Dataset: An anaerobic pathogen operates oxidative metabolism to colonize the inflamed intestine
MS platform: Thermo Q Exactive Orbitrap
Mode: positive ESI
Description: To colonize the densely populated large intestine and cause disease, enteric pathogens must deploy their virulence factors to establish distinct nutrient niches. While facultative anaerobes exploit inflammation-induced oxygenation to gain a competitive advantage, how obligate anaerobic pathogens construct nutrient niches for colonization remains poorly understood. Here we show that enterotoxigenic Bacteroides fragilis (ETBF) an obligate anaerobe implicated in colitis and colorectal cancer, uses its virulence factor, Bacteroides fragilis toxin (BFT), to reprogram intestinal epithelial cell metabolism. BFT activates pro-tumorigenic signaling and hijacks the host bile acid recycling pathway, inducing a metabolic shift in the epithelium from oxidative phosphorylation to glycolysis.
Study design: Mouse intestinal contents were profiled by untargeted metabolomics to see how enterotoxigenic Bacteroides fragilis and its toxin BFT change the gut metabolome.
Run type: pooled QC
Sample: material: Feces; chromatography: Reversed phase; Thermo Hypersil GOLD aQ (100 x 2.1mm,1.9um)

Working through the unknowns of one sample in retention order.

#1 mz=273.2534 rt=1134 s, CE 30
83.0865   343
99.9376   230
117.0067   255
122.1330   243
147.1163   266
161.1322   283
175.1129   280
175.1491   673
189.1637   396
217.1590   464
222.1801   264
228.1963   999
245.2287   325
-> Neutral losses: C2H7N to 228.1963. No formula scored well. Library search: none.

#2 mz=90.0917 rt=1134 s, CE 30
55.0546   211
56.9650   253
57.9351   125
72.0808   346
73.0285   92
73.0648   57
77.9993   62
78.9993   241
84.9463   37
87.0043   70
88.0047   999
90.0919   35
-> C4H12NO+; most likely C4H11NO as [M+H]+. No structure assigned. Much of the strong signal is not assigned to this ion. The spectrum may be mixed.

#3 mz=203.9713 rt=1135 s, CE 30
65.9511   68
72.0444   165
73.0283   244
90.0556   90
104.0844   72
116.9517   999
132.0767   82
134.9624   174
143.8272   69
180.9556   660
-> Likely inorganic or metal-containing ion. Confidence 0.80.

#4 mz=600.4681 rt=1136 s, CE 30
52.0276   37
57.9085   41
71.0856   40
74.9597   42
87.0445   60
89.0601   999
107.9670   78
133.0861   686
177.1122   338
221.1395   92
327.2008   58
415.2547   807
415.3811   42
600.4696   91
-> [M+NH4]+ of C30H62O10; probably Polidocanol, CCCCCCCCCCCCOCCOCCOCCOCCOCCOCCOCCOCCOCCO or a near isomer. Class: Organooxygen compounds. Confidence 0.72.
Chance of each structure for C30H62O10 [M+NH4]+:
0.72 Polidocanol, CCCCCCCCCCCCOCCOCCOCCOCCOCCOCCOCCOCCOCCO
0.28 none of these
Assigned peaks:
600.4696: precursor
415.2547: C18H39O10+
327.2008: C14H31O8+
221.1395: C10H21O5+
177.1122: C8H17O4+
133.0861: C6H13O3+
89.0601: C4H9O2+
87.0445: C4H7O2+

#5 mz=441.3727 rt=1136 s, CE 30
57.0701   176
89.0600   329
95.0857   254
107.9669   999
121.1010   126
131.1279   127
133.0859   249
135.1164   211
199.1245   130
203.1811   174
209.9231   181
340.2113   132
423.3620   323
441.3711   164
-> Best ion formula, uncertain: C30H49O2+. Much of the strong signal is not assigned to this ion.

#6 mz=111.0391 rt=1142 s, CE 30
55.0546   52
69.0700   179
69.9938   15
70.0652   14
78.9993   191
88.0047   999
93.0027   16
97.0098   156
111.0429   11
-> No formula scored well. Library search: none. The spectrum may be mixed.

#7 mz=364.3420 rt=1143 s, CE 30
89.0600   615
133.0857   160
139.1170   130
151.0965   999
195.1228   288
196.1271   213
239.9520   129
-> C20H46NO4+; most likely C20H42O4 as [M+NH4]+. No structure assigned. Confidence 0.76.
Chance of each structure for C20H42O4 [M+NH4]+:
0.51 2-[2-(2-tetradecoxyethoxy)ethoxy]ethanol, CCCCCCCCCCCCCCOCCOCCOCCO
0.05 2-[2-(2-tetradecan-2-yloxyethoxy)ethoxy]ethanol, CCCCCCCCCCCCC(C)OCCOCCOCCO
0.44 none of these
Assigned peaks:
151.0965: C6H15O4+

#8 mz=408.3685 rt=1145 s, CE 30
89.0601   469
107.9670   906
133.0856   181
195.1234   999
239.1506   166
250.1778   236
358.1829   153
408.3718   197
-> C22H50NO5+; most likely C22H46O5 as [M+NH4]+. No structure assigned. Class: Organooxygen compounds. Confidence 0.76.
Chance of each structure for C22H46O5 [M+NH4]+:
0.28 2-[2-[2-(2-tetradecoxyethoxy)ethoxy]ethoxy]ethanol, CCCCCCCCCCCCCCOCCOCCOCCOCCO
0.03 CCCCCCCCCCCCC(C)OCCOCCOCCOCCO (in silico)
0.69 none of these
Assigned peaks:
408.3718: precursor
195.1234: C8H19O5+
